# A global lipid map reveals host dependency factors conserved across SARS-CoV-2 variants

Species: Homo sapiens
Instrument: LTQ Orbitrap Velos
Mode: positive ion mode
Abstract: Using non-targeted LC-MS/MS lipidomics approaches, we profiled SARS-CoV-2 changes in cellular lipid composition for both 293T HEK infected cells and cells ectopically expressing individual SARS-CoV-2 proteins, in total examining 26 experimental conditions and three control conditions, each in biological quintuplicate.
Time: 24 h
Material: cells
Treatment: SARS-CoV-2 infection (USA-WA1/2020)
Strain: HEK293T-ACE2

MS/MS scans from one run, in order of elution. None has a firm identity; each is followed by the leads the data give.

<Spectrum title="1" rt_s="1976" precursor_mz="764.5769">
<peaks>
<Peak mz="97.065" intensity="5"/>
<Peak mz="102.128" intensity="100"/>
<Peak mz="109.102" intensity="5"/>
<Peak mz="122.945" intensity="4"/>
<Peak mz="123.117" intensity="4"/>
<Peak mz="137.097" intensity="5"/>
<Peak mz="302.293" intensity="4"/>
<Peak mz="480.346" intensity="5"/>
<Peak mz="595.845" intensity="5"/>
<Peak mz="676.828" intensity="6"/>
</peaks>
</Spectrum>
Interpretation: By mass alone: 137.097 C9H13O+, 102.128 C6H16N+.

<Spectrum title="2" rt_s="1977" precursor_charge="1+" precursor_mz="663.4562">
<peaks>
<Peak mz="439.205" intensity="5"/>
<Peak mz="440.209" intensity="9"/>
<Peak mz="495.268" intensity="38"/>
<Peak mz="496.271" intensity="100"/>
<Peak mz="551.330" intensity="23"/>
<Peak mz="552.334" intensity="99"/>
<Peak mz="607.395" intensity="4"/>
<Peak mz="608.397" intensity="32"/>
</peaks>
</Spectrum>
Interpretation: [M+H]+ of C42H63O4P, probably Tris(2,4-di-tert-butylphenyl)phosphate, CC(C)(C)c1ccc(OP(=O)(Oc2ccc(C(C)(C)C)cc2C(C)(C)C)Oc2ccc(C(C)(C)C)cc2C(C)(C)C)c(C(C)(C)C)c1.

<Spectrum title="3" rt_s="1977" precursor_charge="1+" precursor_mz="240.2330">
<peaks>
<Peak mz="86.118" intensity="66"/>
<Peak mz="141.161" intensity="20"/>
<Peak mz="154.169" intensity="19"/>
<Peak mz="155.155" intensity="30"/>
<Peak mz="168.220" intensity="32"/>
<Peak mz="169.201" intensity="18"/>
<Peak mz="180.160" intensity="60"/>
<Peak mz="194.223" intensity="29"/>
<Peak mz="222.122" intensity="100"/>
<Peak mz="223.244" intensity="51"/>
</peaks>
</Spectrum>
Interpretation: Ion formula probably C15H30NO+. A better scan would help confirm this. Much of the strong signal is not assigned to this ion.

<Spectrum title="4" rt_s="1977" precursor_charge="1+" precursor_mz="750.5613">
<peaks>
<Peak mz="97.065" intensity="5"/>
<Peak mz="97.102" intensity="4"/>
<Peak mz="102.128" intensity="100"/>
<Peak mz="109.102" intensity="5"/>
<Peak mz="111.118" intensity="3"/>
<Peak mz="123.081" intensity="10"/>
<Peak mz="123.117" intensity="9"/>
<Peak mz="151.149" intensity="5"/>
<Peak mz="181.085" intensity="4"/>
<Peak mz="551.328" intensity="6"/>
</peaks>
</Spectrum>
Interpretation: By mass alone: 151.149 C11H19+, 123.117 C9H15+, 123.081 C8H11O+, 102.128 C6H16N+.

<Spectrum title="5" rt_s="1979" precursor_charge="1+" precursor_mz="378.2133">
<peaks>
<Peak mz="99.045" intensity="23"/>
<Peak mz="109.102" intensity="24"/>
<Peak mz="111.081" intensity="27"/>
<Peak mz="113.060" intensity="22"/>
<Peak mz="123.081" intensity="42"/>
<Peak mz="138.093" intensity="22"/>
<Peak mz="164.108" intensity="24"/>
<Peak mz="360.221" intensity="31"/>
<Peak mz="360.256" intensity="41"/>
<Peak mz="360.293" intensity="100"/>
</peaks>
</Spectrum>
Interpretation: Ion formula probably C17H32NO8+. The call may need more than this one scan.
Assigned peaks: 99.045: C5H7O2+; 109.102: C8H13+; 111.081: C7H11O+; 113.060: C6H9O2+; 123.081: C8H11O+; 164.108: C10H14NO+

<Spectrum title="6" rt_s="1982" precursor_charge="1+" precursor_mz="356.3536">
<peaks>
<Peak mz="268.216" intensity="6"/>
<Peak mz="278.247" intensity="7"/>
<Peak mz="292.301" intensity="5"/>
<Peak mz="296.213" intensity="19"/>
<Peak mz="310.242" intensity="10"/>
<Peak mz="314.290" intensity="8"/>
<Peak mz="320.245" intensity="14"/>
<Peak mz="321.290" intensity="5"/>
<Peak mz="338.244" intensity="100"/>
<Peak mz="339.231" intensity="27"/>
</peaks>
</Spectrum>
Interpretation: Ion formula probably C22H46NO2+. Much of the strong signal is not assigned to this ion.

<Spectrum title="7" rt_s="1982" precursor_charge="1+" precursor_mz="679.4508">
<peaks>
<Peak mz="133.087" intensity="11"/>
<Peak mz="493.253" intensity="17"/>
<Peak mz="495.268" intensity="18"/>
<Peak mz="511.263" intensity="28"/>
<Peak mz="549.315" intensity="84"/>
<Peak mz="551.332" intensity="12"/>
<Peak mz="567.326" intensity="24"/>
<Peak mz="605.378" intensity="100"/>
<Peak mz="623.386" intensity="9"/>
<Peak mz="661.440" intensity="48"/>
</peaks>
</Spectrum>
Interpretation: Losses from the precursor: H2O to 661.440. By mass alone: 133.087 C6H13O3+.

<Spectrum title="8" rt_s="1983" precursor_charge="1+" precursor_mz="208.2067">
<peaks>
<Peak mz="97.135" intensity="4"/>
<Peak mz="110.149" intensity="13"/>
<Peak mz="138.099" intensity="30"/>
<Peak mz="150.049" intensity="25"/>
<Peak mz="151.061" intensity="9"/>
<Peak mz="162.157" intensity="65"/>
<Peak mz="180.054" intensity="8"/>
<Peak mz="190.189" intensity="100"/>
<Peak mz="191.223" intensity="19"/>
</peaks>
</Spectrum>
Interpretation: Ion formula probably C14H26N+. Much of the strong signal is not assigned to this ion.

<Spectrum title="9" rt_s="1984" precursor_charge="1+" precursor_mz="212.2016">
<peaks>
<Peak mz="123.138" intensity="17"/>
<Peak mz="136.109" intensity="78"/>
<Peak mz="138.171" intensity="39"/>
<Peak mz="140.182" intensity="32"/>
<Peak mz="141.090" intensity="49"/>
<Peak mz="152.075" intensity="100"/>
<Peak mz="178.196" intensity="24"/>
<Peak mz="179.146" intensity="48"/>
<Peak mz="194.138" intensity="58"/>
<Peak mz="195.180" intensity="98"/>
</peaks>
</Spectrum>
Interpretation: Ion formula probably C13H26NO+. Much of the strong signal is not assigned to this ion.

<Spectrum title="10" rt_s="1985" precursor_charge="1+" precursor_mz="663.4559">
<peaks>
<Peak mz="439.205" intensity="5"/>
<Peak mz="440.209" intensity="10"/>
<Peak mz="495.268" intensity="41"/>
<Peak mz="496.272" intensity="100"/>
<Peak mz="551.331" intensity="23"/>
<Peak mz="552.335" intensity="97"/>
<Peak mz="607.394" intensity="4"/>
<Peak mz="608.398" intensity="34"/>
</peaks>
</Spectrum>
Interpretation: [M+H]+ of C42H63O4P, probably Tris(2,4-di-tert-butylphenyl)phosphate, CC(C)(C)c1ccc(OP(=O)(Oc2ccc(C(C)(C)C)cc2C(C)(C)C)Oc2ccc(C(C)(C)C)cc2C(C)(C)C)c(C(C)(C)C)c1.

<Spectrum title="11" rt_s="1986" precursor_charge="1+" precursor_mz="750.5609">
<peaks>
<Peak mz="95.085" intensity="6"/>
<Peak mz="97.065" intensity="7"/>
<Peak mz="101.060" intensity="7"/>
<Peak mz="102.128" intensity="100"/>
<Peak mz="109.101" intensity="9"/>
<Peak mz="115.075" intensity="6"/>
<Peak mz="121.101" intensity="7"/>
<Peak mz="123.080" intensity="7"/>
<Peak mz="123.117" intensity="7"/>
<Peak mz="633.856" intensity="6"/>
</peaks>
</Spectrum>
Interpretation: By mass alone: 123.117 C9H15+, 121.101 C9H13+, 109.101 C8H13+, 102.128 C6H16N+, 95.085 C7H11+.

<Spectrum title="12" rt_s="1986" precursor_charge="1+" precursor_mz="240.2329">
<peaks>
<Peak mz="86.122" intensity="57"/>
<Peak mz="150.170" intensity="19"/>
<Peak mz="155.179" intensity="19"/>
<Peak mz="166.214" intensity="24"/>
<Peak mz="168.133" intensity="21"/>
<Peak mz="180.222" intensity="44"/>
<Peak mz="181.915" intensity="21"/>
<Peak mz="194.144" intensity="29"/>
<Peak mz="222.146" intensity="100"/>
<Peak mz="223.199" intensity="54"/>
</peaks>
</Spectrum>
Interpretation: Ion formula probably C15H30NO+. A better scan would help confirm this. Much of the strong signal is not assigned to this ion.

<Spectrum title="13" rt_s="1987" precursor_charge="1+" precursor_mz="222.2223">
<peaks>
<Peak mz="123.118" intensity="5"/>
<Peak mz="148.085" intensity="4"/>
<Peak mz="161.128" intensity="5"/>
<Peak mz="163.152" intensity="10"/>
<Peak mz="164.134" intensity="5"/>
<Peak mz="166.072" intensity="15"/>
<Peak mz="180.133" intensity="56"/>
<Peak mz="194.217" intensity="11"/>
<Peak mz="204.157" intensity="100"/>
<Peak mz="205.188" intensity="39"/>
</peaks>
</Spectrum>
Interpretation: Ion formula probably C15H28N+. Much of the strong signal is not assigned to this ion.

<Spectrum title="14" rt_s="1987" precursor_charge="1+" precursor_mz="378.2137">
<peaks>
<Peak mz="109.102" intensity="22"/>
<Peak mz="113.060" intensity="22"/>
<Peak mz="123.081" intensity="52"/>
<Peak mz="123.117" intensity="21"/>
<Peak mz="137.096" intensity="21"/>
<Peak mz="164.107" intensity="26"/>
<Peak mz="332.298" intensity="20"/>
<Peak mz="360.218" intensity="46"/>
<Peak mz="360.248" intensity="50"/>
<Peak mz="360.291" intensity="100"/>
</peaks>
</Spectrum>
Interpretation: By mass alone: 123.117 C9H15+, 123.081 C8H11O+, 113.060 C6H9O2+, 109.102 C8H13+.

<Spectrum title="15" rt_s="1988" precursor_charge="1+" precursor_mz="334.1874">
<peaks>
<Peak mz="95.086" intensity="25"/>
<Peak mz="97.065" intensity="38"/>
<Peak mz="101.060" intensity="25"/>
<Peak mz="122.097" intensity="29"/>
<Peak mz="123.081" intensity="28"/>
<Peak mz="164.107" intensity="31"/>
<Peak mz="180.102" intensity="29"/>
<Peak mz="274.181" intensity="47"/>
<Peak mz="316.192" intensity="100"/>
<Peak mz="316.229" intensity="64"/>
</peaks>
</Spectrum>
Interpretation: Ion formula probably C15H28NO7+. The call may need more than this one scan.
Assigned peaks: 95.086: C7H11+; 97.065: C6H9O+; 101.060: C5H9O2+; 123.081: C8H11O+; 164.107: C10H14NO+; 180.102: C10H14NO2+

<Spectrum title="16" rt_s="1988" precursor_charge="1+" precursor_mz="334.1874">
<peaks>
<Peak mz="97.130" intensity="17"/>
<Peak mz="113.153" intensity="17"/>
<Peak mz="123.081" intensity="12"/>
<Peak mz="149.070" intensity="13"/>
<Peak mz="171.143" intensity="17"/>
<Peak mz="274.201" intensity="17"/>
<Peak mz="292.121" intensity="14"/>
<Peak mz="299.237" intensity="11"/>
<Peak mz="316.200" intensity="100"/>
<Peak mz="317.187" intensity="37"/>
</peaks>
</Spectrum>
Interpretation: By mass alone: 123.081 C8H11O+.

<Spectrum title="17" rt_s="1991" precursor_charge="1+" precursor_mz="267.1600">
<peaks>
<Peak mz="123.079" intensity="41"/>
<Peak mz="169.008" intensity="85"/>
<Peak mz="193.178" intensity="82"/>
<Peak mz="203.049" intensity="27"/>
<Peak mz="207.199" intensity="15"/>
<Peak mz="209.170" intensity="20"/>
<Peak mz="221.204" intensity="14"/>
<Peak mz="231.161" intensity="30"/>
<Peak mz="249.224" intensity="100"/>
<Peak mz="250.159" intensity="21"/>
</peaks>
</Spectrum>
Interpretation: Composition C15H23O4+; not identified further. A better scan would help confirm this. Much of the strong signal is not assigned to this ion.

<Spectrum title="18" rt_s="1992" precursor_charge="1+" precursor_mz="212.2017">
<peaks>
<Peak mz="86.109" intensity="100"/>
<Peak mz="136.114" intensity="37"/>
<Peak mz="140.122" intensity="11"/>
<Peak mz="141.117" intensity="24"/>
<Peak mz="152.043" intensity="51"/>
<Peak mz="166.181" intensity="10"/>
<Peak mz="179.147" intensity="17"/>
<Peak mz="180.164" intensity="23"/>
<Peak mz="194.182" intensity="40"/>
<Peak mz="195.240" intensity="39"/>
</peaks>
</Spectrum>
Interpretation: Ion formula probably C13H26NO+. Much of the strong signal is not assigned to this ion.

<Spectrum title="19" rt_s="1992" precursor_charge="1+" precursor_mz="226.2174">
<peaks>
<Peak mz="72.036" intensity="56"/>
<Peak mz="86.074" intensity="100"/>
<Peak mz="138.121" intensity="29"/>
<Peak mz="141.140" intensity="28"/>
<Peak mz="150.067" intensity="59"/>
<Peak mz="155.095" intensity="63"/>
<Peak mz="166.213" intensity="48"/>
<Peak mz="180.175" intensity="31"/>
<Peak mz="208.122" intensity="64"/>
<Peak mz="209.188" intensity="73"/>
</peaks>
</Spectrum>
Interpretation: Ion formula probably C14H28NO+. Much of the strong signal is not assigned to this ion.

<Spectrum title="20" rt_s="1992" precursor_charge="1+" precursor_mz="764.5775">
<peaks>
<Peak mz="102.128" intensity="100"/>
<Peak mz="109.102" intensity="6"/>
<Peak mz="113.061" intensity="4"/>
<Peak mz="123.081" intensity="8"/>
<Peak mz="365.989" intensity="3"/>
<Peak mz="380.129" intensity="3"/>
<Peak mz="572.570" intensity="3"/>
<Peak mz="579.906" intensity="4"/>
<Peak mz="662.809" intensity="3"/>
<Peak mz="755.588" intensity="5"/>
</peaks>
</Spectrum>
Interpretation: By mass alone: 123.081 C8H11O+, 109.102 C8H13+, 102.128 C6H16N+.

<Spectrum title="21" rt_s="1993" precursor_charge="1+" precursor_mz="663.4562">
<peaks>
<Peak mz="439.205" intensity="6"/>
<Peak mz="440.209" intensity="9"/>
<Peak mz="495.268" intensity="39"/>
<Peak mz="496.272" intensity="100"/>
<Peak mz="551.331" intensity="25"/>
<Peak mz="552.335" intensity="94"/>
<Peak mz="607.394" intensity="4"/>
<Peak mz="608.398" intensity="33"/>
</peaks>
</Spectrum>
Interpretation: [M+H]+ of C42H63O4P, probably Tris(2,4-di-tert-butylphenyl)phosphate, CC(C)(C)c1ccc(OP(=O)(Oc2ccc(C(C)(C)C)cc2C(C)(C)C)Oc2ccc(C(C)(C)C)cc2C(C)(C)C)c(C(C)(C)C)c1.

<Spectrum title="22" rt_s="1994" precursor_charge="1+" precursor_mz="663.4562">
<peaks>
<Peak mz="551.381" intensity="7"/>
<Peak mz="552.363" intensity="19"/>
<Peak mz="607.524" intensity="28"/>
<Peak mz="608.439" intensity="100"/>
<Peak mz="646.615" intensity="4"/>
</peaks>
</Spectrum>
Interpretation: [M+H]+ of C42H63O4P, probably Tris(2,4-di-tert-butylphenyl)phosphate, CC(C)(C)c1ccc(OP(=O)(Oc2ccc(C(C)(C)C)cc2C(C)(C)C)Oc2ccc(C(C)(C)C)cc2C(C)(C)C)c(C(C)(C)C)c1. Likely class: Organic phosphoric acids and derivatives. A better scan would help confirm this.
Structure candidates for C42H63O4P [M+H]+, most likely first: Tris(2,4-di-tert-butylphenyl)phosphate, CC(C)(C)c1ccc(OP(=O)(Oc2ccc(C(C)(C)C)cc2C(C)(C)C)Oc2ccc(C(C)(C)C)cc2C(C)(C)C)c(C(C)(C)C)c1: 77%; none of these: 23%
Assigned peaks: 608.439: C39H61O3P+•

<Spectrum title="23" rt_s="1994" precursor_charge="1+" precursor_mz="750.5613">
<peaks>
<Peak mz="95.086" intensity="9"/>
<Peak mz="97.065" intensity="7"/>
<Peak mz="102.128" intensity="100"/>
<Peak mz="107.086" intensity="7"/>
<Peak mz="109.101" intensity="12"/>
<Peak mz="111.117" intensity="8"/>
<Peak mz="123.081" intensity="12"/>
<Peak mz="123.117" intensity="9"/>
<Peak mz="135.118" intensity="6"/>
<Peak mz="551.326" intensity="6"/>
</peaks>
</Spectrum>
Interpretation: By mass alone: 135.118 C10H15+, 123.117 C9H15+, 123.081 C8H11O+, 111.117 C8H15+, 109.101 C8H13+, 107.086 C8H11+, 102.128 C6H16N+, 97.065 C6H9O+, 95.086 C7H11+.

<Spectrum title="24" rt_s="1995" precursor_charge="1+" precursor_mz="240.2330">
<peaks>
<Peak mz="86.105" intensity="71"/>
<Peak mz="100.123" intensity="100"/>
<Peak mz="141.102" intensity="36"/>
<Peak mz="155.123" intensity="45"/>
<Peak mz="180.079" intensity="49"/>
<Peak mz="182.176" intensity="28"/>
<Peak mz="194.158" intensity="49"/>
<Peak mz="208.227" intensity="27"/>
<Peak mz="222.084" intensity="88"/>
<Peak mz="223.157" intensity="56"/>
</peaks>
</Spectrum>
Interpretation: Ion formula probably C15H30NO+. A better scan would help confirm this. Much of the strong signal is not assigned to this ion.

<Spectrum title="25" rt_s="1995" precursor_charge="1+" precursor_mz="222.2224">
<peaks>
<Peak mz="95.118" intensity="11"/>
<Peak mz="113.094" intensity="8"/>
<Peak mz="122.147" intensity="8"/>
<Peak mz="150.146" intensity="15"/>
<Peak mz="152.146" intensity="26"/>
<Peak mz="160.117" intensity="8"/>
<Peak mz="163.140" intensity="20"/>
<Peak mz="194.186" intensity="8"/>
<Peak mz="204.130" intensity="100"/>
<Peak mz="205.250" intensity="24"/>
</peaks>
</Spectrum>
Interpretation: Ion formula probably C15H28N+. A better scan would help confirm this. Much of the strong signal is not assigned to this ion.

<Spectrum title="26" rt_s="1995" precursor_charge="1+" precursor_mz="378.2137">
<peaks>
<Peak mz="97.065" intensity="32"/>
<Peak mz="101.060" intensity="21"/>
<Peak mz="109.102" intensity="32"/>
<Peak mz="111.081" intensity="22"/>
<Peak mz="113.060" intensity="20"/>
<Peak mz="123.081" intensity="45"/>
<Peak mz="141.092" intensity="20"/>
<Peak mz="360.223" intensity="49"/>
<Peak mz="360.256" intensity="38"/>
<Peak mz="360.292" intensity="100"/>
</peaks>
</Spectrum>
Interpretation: By mass alone: 141.092 C8H13O2+, 123.081 C8H11O+, 113.060 C6H9O2+, 111.081 C7H11O+, 109.102 C8H13+, 101.060 C5H9O2+, 97.065 C6H9O+.

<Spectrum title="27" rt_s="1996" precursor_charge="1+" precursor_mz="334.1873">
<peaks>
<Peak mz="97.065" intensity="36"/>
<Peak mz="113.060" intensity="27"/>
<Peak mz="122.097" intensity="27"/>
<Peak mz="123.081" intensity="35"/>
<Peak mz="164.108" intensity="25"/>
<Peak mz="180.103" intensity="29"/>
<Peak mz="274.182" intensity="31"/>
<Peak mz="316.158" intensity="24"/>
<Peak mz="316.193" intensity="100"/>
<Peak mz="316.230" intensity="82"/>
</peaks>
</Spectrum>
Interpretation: Ion formula probably C15H28NO7+. The call may need more than this one scan.
Assigned peaks: 97.065: C6H9O+; 113.060: C6H9O2+; 123.081: C8H11O+; 164.108: C10H14NO+; 180.103: C10H14NO2+

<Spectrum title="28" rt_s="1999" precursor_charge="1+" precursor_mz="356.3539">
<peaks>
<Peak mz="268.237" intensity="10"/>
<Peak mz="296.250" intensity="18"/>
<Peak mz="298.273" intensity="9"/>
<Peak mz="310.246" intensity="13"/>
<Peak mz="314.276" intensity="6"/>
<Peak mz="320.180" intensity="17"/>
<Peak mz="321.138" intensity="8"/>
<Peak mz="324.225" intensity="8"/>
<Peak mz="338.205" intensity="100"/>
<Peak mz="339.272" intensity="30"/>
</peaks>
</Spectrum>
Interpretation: Ion formula probably C22H46NO2+. Much of the strong signal is not assigned to this ion.

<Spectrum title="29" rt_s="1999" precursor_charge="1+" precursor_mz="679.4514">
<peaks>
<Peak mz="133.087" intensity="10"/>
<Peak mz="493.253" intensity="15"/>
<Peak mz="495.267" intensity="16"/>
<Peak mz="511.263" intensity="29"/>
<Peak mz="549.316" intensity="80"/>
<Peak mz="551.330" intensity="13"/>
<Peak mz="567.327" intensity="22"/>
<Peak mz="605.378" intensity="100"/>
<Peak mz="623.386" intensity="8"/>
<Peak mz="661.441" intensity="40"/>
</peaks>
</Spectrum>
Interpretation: Losses from the precursor: H2O to 661.441. By mass alone: 133.087 C6H13O3+.

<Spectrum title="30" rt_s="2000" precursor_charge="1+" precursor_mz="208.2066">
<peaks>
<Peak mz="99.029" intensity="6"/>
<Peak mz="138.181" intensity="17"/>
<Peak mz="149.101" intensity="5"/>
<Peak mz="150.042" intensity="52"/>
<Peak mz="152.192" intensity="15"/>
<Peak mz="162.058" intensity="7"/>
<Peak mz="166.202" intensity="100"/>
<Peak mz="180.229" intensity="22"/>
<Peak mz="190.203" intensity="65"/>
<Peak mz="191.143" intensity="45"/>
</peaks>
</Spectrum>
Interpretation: Ion formula probably C14H26N+. Much of the strong signal is not assigned to this ion.
